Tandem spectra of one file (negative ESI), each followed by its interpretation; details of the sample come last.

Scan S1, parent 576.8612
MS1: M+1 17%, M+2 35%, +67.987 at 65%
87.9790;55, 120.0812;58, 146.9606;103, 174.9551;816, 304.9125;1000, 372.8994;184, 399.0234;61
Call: Likely inorganic or metal-containing ion. RT 12.1 min. Energy setting: 35.

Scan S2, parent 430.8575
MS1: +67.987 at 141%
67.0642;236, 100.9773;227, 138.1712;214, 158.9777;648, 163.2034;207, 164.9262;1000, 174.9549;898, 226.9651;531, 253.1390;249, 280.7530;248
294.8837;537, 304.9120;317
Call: Likely inorganic or metal-containing ion. RT 12.1 min. Energy setting: 35.

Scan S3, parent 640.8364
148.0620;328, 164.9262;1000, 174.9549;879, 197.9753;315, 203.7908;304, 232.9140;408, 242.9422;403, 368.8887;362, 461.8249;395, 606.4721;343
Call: Likely inorganic or metal-containing ion. The spectrum may be mixed. RT 12.1 min. Energy setting: 35.

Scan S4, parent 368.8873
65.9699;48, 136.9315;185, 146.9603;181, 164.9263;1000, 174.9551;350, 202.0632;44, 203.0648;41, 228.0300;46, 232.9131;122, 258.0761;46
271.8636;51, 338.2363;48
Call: Likely inorganic or metal-containing ion. The spectrum may be mixed. RT 12.1 min. Energy setting: 35.

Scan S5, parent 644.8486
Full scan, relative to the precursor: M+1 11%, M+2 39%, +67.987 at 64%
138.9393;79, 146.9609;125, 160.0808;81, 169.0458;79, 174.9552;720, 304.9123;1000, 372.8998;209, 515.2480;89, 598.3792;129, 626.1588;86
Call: Likely inorganic or metal-containing ion. RT 12.1 min. Energy setting: 35.

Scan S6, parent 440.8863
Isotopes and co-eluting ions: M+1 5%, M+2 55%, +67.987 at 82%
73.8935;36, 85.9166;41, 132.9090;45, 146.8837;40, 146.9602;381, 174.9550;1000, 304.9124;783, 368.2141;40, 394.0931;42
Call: Likely inorganic or metal-containing ion. A better scan would help confirm this. RT 12.1 min. Energy setting: 35.

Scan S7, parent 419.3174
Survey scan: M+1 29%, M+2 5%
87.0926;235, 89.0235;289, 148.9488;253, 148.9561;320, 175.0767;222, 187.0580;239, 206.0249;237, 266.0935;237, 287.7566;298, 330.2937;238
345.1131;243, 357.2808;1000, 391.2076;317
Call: No confident formula. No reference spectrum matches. RT 12.1 min. Energy setting: 35.

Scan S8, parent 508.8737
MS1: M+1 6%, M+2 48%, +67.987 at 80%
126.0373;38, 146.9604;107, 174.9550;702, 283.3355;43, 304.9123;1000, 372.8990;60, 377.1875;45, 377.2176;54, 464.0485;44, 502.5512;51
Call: Likely inorganic or metal-containing ion. RT 12.1 min. Energy setting: 35.

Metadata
Species: Homo sapiens
Acquired on: Obitrap ID-X Tribrid
Clinical group: deceased body donor
Decomposition stage: Fresh
Material: tibial bone
Time: 2-10 days (fresh, pre-placement)
Method: HILIC, negative ESI, metabolomics
Project: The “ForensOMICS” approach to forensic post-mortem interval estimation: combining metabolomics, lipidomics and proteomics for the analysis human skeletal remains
